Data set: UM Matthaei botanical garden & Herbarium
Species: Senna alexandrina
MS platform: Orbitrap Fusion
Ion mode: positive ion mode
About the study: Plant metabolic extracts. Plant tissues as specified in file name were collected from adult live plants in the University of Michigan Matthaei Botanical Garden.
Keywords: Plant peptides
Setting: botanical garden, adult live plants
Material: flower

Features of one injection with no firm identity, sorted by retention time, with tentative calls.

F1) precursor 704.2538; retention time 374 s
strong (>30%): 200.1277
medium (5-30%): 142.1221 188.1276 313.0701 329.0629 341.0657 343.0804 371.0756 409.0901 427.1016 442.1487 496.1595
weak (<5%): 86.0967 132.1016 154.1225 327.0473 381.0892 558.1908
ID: C34H42NO15+; most likely C34H41NO15 as [M+H]+. No structure assigned. (p = 0.71).
Peaks:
86.0967 C5H12N+
142.1221 C8H16NO+
188.1276 C9H18NO3+
200.1277 C10H18NO3+
313.0701 C17H13O6+
341.0657 C18H13O7+
343.0804 C18H15O7+
371.0756 C19H15O8+
409.0901 C22H17O8+
427.1016 C22H19O9+
442.1487 C23H24NO8+
496.1595 C26H26NO9+

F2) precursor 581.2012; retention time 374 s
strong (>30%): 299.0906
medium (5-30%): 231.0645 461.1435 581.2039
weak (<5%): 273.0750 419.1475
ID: Tentative composition C31H33O11+. A better scan would help confirm this. (p = 0.77).
Peaks:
231.0645 C13H11O4+
299.0906 C17H15O5+
461.1435 C23H25O10+
581.2039 C31H33O11+ (precursor)

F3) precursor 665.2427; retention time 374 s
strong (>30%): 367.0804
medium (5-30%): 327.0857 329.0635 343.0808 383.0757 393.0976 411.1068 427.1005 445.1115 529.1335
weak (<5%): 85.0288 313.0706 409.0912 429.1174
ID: C32H41O15+; most likely C32H40O15 as [M+H]+. No structure assigned. A better scan would help confirm this. (p = 0.77).
Peaks:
313.0706 C17H13O6+
327.0857 C18H15O6+
343.0808 C18H15O7+
367.0804 C20H15O7+
383.0757 C20H15O8+
411.1068 C22H19O8+
427.1005 C22H19O9+
445.1115 C22H21O10+

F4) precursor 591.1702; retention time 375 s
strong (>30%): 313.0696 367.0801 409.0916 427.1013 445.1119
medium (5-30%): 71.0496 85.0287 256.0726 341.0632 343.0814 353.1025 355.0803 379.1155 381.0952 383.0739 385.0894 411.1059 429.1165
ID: C28H31O14+; most likely C28H30O14 as [M+H]+. No structure assigned. Class: Flavonoids. (p = 0.83).
Peaks:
71.0496 C4H7O+
85.0287 C4H5O2+
313.0696 C17H13O6+
343.0814 C18H15O7+
353.1025 C20H17O6+
355.0803 C19H15O7+
367.0801 C20H15O7+
381.0952 C21H17O7+
409.0916 C22H17O8+
411.1059 C22H19O8+
427.1013 C22H19O9+
429.1165 C22H21O9+
445.1119 C22H21O10+

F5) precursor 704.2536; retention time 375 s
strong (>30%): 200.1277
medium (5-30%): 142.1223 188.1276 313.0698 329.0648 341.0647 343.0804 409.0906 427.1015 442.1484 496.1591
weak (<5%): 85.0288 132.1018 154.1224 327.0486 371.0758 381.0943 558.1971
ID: C34H42NO15+; most likely C34H41NO15 as [M+H]+. No structure assigned. (p = 0.71).
Peaks:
132.1018 C6H14NO2+
142.1223 C8H16NO+
188.1276 C9H18NO3+
200.1277 C10H18NO3+
313.0698 C17H13O6+
329.0648 C17H13O7+
341.0647 C18H13O7+
343.0804 C18H15O7+
371.0758 C19H15O8+
409.0906 C22H17O8+
427.1015 C22H19O9+
442.1484 C23H24NO8+
496.1591 C26H26NO9+

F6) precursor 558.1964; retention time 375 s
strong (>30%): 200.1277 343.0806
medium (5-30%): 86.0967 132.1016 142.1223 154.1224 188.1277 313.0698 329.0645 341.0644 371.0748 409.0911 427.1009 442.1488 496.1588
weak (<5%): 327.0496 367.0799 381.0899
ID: Ranked ion formulas (unconfirmed): C28H32NO11+ (97% of fragment height); C21H37NO14P+ (100% of fragment height). Assuming C28H32NO11+: assigned ions: 496.1588 C26H26NO9+, 442.1488 C23H24NO8+, 427.1009 C22H19O9+, 409.0911 C22H17O8+, 371.0748 C19H15O8+, 343.0806 C18H15O7+, 341.0644 C18H13O7+, 329.0645 C17H13O7+, 327.0496 C17H11O7+, 313.0698 C17H13O6+, 200.1277 C10H18NO3+, 188.1277 C9H18NO3+, 154.1224 C9H16NO+, 142.1223 C8H16NO+, 132.1016 C6H14NO2+, 86.0967 C5H12N+.

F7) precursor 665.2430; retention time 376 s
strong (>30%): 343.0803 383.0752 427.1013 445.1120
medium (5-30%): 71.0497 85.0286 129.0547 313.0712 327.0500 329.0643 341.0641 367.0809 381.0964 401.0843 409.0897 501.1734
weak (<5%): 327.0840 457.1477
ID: C32H41O15+; most likely C32H40O15 as [M+H]+. No structure assigned. (p = 0.82).
Peaks:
71.0497 C4H7O+
85.0286 C4H5O2+
129.0547 C6H9O3+
313.0712 C17H13O6+
327.0500 C17H11O7+
329.0643 C17H13O7+
343.0803 C18H15O7+
367.0809 C20H15O7+
381.0964 C21H17O7+
383.0752 C20H15O8+
427.1013 C22H19O9+
445.1120 C22H21O10+
457.1477 C24H25O9+
501.1734 C26H29O10+

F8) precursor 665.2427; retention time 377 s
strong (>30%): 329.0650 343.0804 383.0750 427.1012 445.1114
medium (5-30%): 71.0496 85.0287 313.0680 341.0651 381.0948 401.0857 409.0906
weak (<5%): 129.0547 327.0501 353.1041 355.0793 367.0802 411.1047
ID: C32H41O15+; most likely C32H40O15 as [M+H]+. No structure assigned. (p = 0.82).
Peaks:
71.0496 C4H7O+
85.0287 C4H5O2+
329.0650 C17H13O7+
341.0651 C18H13O7+
343.0804 C18H15O7+
383.0750 C20H15O8+
401.0857 C20H17O9+
427.1012 C22H19O9+
445.1114 C22H21O10+

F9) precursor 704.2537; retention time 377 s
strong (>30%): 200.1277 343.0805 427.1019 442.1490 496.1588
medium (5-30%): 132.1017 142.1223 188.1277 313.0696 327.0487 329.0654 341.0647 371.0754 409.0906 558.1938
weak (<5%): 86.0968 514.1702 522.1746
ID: C34H42NO15+; most likely C34H41NO15 as [M+H]+. No structure assigned. (p = 0.71).
Peaks:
86.0968 C5H12N+
132.1017 C6H14NO2+
142.1223 C8H16NO+
188.1277 C9H18NO3+
200.1277 C10H18NO3+
313.0696 C17H13O6+
327.0487 C17H11O7+
329.0654 C17H13O7+
341.0647 C18H13O7+
343.0805 C18H15O7+
371.0754 C19H15O8+
409.0906 C22H17O8+
427.1019 C22H19O9+
442.1490 C23H24NO8+
496.1588 C26H26NO9+
514.1702 C26H28NO10+
522.1746 C28H28NO9+

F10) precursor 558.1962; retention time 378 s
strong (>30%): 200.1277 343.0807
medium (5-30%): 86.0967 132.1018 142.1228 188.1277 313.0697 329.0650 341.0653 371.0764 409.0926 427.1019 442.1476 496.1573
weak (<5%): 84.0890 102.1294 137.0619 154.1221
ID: Small ions: 142.1228 C8H16NO+, 86.0967 C5H12N+. Ranked ion formulas (unconfirmed): C26H33NNaO11+ (89% of fragment height).

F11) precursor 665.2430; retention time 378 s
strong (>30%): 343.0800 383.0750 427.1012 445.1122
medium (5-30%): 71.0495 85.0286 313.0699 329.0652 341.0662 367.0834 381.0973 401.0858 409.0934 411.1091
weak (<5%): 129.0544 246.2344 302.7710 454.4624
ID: C32H41O15+; most likely C32H40O15 as [M+H]+. No structure assigned. (p = 0.82).
Peaks:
71.0495 C4H7O+
85.0286 C4H5O2+
129.0544 C6H9O3+
313.0699 C17H13O6+
329.0652 C17H13O7+
341.0662 C18H13O7+
343.0800 C18H15O7+
367.0834 C20H15O7+
381.0973 C21H17O7+
383.0750 C20H15O8+
401.0858 C20H17O9+
411.1091 C22H19O8+
427.1012 C22H19O9+
445.1122 C22H21O10+

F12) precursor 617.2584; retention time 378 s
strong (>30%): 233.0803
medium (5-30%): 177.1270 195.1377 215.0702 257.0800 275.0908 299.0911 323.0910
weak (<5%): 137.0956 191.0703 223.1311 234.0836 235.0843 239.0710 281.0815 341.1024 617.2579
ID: C32H41O12+; most likely C32H40O12 as [M+H]+. No structure assigned. (p = 0.86).
Peaks:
177.1270 C12H17O+
195.1377 C12H19O2+
215.0702 C13H11O3+
233.0803 C13H13O4+
257.0800 C15H13O4+
275.0908 C15H15O5+
299.0911 C17H15O5+
323.0910 C19H15O5+
341.1024 C19H17O6+
617.2579 C32H41O12+ (precursor)

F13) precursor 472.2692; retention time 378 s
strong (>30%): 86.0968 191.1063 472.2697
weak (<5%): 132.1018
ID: Tentative composition C27H38NO6+. A better scan would help confirm this. (p = 0.82).
Peaks:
86.0968 C5H12N+
191.1063 C12H15O2+
472.2697 C27H38NO6+ (precursor)

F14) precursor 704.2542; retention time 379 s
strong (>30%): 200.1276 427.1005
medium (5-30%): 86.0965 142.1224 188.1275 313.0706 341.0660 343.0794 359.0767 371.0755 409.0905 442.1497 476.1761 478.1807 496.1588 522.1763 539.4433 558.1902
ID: Tentative composition C34H42NO15+. (p = 0.71).
Peaks:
86.0965 C5H12N+
142.1224 C8H16NO+
188.1275 C9H18NO3+
200.1276 C10H18NO3+
313.0706 C17H13O6+
341.0660 C18H13O7+
359.0767 C18H15O8+
371.0755 C19H15O8+
409.0905 C22H17O8+
442.1497 C23H24NO8+
476.1761 C20H30NO12+
496.1588 C26H26NO9+
522.1763 C28H28NO9+

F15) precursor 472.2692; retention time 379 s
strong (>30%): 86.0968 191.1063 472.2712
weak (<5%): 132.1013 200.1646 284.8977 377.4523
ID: The ion is C27H38NO6+. A better scan would help confirm this. (p = 0.94).
Peaks:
86.0968 C5H12N+
191.1063 C12H15O2+
200.1646 C11H22NO2+
472.2712 C27H38NO6+ (precursor)

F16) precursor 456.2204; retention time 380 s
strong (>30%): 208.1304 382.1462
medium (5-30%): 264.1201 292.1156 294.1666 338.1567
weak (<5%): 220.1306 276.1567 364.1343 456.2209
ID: Ranked ion formulas (unconfirmed): C20H35NNaO9+ (91% of fragment height).

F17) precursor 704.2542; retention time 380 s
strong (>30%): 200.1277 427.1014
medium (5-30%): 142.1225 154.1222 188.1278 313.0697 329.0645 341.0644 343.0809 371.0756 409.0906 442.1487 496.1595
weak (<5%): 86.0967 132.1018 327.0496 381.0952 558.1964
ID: C34H42NO15+; most likely C34H41NO15 as [M+H]+. No structure assigned. (p = 0.71).
Peaks:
86.0967 C5H12N+
132.1018 C6H14NO2+
142.1225 C8H16NO+
154.1222 C9H16NO+
188.1278 C9H18NO3+
200.1277 C10H18NO3+
313.0697 C17H13O6+
327.0496 C17H11O7+
329.0645 C17H13O7+
341.0644 C18H13O7+
343.0809 C18H15O7+
371.0756 C19H15O8+
409.0906 C22H17O8+
427.1014 C22H19O9+
442.1487 C23H24NO8+
496.1595 C26H26NO9+
558.1964 C28H32NO11+

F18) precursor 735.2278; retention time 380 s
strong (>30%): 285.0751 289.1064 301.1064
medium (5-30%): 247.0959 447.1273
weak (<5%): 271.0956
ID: Ranked ion formulas (unconfirmed): C38H39O15+ (96% of fragment height). If right, neutral C38H38O15, [M+H]+. Assuming C38H39O15+: assigned ions: 447.1273 C22H23O10+, 301.1064 C17H17O5+, 289.1064 C16H17O5+, 285.0751 C16H13O5+, 271.0956 C16H15O4+, 247.0959 C14H15O4+.

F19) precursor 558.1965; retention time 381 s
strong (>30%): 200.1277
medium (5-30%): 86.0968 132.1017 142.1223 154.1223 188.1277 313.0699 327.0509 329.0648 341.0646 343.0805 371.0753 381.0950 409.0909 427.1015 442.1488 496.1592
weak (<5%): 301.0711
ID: Ranked ion formulas (unconfirmed): C28H32NO11+ (97% of fragment height). Assuming C28H32NO11+: peaks explained: 496.1592 C26H26NO9+, 442.1488 C23H24NO8+, 427.1015 C22H19O9+, 409.0909 C22H17O8+, 371.0753 C19H15O8+, 343.0805 C18H15O7+, 341.0646 C18H13O7+, 329.0648 C17H13O7+, 327.0509 C17H11O7+, 313.0699 C17H13O6+, 200.1277 C10H18NO3+, 188.1277 C9H18NO3+, 154.1223 C9H16NO+, 142.1223 C8H16NO+, 132.1017 C6H14NO2+, 86.0968 C5H12N+.

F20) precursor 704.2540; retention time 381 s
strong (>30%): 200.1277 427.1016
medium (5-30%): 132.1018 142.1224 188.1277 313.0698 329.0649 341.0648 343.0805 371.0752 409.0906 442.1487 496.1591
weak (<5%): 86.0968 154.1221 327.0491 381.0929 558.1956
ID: C34H42NO15+; most likely C34H41NO15 as [M+H]+. No structure assigned. (p = 0.71).
Peaks:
86.0968 C5H12N+
132.1018 C6H14NO2+
142.1224 C8H16NO+
154.1221 C9H16NO+
188.1277 C9H18NO3+
200.1277 C10H18NO3+
313.0698 C17H13O6+
327.0491 C17H11O7+
329.0649 C17H13O7+
341.0648 C18H13O7+
343.0805 C18H15O7+
371.0752 C19H15O8+
409.0906 C22H17O8+
427.1016 C22H19O9+
442.1487 C23H24NO8+
496.1591 C26H26NO9+

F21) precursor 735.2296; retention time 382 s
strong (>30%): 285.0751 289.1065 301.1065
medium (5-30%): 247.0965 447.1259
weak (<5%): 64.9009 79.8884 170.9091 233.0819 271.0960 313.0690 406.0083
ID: Ranked ion formulas (unconfirmed): C29H44NaO20+ (89% of fragment height).

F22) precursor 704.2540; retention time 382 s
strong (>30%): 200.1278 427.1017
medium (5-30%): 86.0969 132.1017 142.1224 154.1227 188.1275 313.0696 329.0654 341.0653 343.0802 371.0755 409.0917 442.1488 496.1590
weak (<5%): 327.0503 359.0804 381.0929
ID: C34H42NO15+; most likely C34H41NO15 as [M+H]+. No structure assigned. (p = 0.71).
Peaks:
86.0969 C5H12N+
132.1017 C6H14NO2+
142.1224 C8H16NO+
154.1227 C9H16NO+
188.1275 C9H18NO3+
200.1278 C10H18NO3+
313.0696 C17H13O6+
327.0503 C17H11O7+
329.0654 C17H13O7+
341.0653 C18H13O7+
343.0802 C18H15O7+
371.0755 C19H15O8+
409.0917 C22H17O8+
427.1017 C22H19O9+
442.1488 C23H24NO8+
496.1590 C26H26NO9+

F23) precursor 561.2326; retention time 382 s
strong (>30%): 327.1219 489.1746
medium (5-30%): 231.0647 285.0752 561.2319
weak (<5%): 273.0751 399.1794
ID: Ranked ion formulas (unconfirmed): C29H37O11+ (95% of fragment height). Assuming C29H37O11+: fragment formulas: 489.1746 C25H29O10+, 399.1794 C23H27O6+, 327.1219 C19H19O5+, 285.0752 C16H13O5+, 231.0647 C13H11O4+.

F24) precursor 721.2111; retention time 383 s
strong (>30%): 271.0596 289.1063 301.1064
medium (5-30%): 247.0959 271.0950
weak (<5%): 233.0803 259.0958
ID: Ranked ion formulas (unconfirmed): C35H38NaO15+ (97% of fragment height).

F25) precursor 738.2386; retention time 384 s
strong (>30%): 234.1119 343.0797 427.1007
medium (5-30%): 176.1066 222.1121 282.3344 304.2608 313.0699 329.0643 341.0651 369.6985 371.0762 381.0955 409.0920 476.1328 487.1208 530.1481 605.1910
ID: Ranked ion formulas (unconfirmed): C35H41NNaO15+ (94% of fragment height).
